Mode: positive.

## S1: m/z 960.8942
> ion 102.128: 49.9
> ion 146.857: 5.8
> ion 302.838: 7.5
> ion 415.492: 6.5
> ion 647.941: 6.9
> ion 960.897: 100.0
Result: Ion formula probably C61H118NO6+. This scan alone may not settle the call. Confidence 0.80. Elutes at 752 s. Energy setting: 21.

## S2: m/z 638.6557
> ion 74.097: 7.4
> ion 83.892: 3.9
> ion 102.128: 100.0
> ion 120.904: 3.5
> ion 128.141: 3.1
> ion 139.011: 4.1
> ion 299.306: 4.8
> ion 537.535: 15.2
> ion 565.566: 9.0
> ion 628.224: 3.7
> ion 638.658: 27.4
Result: Ranked ion formulas (unconfirmed): C40H84N3O2+, score 0.60. Assuming C40H84N3O2+: peaks explained: 565.566 C36H73N2O2+, 537.535 C34H69N2O2+, 299.306 C18H39N2O+, 102.128 C6H16N+, 74.097 C4H12N+. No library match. Elutes at 751 s. Energy setting: 21.

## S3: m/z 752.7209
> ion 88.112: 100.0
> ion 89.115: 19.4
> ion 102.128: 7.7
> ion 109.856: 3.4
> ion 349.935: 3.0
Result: Formula: undetermined. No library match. The spectrum may be mixed. Elutes at 748 s. Energy setting: 21.

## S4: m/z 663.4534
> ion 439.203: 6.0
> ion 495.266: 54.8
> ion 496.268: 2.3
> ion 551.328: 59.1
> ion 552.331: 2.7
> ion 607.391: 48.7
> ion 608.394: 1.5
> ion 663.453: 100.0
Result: Likely Tris(2,4-di-tert-butylphenyl)phosphate, CC(C)(C)c1ccc(OP(=O)(Oc2ccc(C(C)(C)C)cc2C(C)(C)C)Oc2ccc(C(C)(C)C)cc2C(C)(C)C)c(C(C)(C)C)c1 (C42H63O4P, [M+H]+). Class: Organic phosphoric acids and derivatives. Confidence 0.81. Elutes at 747 s. Energy setting: 21.
Peaks:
  439.203 C26H32O4P+
  495.266 C30H40O4P+
  551.328 C34H48O4P+
  607.391 C38H56O4P+
  663.453 C42H64O4P+ (precursor)
Possible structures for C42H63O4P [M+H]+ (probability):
  Tris(2,4-di-tert-butylphenyl)phosphate, CC(C)(C)c1ccc(OP(=O)(Oc2ccc(C(C)(C)C)cc2C(C)(C)C)Oc2ccc(C(C)(C)C)cc2C(C)(C)C)c(C(C)(C)C)c1 0.81
  none of these 0.19

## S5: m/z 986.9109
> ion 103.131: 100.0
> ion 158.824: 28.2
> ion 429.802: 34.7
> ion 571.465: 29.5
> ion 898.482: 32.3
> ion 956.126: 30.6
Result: Ion formula probably C63H120NO6+. Much of the strong signal is not assigned to this ion. Elutes at 750 s. Energy setting: 21.

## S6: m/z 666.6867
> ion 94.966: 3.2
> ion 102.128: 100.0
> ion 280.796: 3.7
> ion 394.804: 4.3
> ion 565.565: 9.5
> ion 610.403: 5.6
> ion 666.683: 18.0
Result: Ranked ion formulas (unconfirmed): C42H88N3O2+, score 0.37. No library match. Elutes at 746 s. Energy setting: 21.

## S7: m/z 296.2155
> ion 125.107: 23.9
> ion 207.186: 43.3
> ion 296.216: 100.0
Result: Ranked ion formulas (unconfirmed): C16H30N3S+, score 0.79. Top candidate: [M+H]+ of C16H29N3S. Assuming C16H30N3S+: fragments: 207.186 C13H23N2+, 125.107 C7H13N2+. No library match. Elutes at 751 s. Energy setting: 21.

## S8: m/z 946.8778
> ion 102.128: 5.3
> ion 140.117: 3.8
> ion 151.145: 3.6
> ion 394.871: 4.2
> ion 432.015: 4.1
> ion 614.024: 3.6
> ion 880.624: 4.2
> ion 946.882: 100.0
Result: Ion formula probably C60H116NO6+. This scan alone may not settle the call. Elutes at 751 s. Energy setting: 21.

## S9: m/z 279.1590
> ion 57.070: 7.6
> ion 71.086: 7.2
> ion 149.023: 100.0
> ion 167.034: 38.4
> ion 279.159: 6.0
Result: Tentatively MEHP, CCCCC(CC)COC(=O)c1ccccc1C(=O)O (C16H22O4, [M+H]+). Class: Benzene and substituted derivatives. Confidence 0.67. Elutes at 749 s. Energy setting: 21.
Peaks:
  57.070 C4H9+
  71.086 C5H11+
  149.023 C8H5O3+
  167.034 C8H7O4+
  279.159 C16H23O4+ (precursor)
Possible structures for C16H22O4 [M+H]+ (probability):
  MEHP, CCCCC(CC)COC(=O)c1ccccc1C(=O)O 0.67
  Octyl hydrogen phthalate, CCCCCCCCOC(=O)c1ccccc1C(=O)O 0.04
  none of these 0.29

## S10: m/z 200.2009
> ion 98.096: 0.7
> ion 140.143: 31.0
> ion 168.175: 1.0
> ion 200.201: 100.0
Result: Ion C12H26NO+, likely [M+H]+ of C12H25NO; structure open. Confidence 0.88. Elutes at 750 s. Energy setting: 21.
Peaks:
  140.143 C9H18N+
  200.201 C12H26NO+ (precursor)

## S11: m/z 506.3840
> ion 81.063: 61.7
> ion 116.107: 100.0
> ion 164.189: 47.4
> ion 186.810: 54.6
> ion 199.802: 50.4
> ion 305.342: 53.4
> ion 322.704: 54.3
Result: Ion formula probably C30H52NO5+. Much of the strong signal is not assigned to this ion. Elutes at 752 s. Energy setting: 21.

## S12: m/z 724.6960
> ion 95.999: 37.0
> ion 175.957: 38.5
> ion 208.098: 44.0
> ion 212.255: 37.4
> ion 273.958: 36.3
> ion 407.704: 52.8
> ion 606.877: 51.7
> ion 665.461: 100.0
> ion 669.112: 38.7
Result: Ion formula probably C49H90NO2+. This scan alone may not settle the call. Much of the strong signal is not assigned to this ion. Elutes at 752 s. Energy setting: 21.

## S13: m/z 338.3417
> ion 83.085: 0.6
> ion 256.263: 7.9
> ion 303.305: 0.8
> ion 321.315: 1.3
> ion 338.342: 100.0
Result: Ion C22H44NO+, likely [M+H]+ of C22H43NO; structure open. Confidence 0.75. Elutes at 753 s. Energy setting: 21.
Peaks:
  83.085 C6H11+
  256.263 C16H34NO+
  303.305 C22H39+
  321.315 C22H41O+
  338.342 C22H44NO+ (precursor)
Possible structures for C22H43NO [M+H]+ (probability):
  N-cyclohexylhexadecanamide, CCCCCCCCCCCCCCCC(=O)NC1CCCCC1 0.11
  none of these 0.89

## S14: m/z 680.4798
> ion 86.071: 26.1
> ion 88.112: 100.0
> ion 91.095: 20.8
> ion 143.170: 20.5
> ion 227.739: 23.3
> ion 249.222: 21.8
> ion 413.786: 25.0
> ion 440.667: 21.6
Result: Composition C42H67NO4P+; not identified further. This ion alone may not settle the call. Elutes at 749 s. Energy setting: 21.

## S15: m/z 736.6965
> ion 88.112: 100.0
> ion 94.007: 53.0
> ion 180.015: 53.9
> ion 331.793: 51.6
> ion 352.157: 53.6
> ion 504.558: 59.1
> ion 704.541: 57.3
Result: Ion formula probably C50H90NO2+. Much of the strong signal is not assigned to this ion. Elutes at 747 s. Energy setting: 21.

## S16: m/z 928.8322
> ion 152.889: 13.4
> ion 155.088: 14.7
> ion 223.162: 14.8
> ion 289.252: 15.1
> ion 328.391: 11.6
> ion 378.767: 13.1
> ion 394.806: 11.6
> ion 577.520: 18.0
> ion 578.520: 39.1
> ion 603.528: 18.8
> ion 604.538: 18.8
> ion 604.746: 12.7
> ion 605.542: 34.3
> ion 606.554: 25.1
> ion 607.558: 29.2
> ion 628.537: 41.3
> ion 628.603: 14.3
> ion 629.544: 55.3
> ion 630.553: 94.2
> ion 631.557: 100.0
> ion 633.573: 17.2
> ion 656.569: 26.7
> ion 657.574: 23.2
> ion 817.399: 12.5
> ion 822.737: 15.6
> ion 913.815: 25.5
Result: Composition C59H110NO6+; not identified further. Elutes at 754 s. Energy setting: 21.

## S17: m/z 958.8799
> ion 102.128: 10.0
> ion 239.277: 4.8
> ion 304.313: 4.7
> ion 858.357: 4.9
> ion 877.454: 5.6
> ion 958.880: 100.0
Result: Ion formula probably C61H116NO6+. This scan alone may not settle the call. Elutes at 750 s. Energy setting: 21.

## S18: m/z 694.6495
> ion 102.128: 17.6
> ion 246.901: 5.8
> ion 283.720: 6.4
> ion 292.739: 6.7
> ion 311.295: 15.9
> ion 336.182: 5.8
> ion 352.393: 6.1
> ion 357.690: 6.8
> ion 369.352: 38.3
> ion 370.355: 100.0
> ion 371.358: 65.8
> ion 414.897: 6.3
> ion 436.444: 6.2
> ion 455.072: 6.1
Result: Composition C47H84NO2+; not identified further. Much of the strong signal is not assigned to this ion. Elutes at 747 s. Energy setting: 21.

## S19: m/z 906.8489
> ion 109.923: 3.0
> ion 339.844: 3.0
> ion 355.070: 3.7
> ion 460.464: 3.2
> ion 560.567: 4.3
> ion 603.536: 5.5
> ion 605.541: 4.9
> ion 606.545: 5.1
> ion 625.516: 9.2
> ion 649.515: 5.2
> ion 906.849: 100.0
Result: Ion formula probably C57H112NO6+. Elutes at 747 s. Energy setting: 21.

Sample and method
Species: Homo sapiens; human cytomegalovirus
Instrument: Thermo Orbitrap Exploris 240
Preparation in this study: Cells scraped in cold 50% methanol, two chloroform extractions, dried under nitrogen, resuspended in chloroform:methanol:isopropanol 1:1:1. Reversed-phase Kinetex C18 LC, Orbitrap Exploris 240, positive mode.
This injection: method: positive mode, reversed phase C18; material: cultured primary fibroblast cells; treatment: HCMV infection with phosphonoacetic acid; strain: primary human foreskin fibroblasts (HFF); dose: 100 ug/mL; time: 72 hours post infection
Study: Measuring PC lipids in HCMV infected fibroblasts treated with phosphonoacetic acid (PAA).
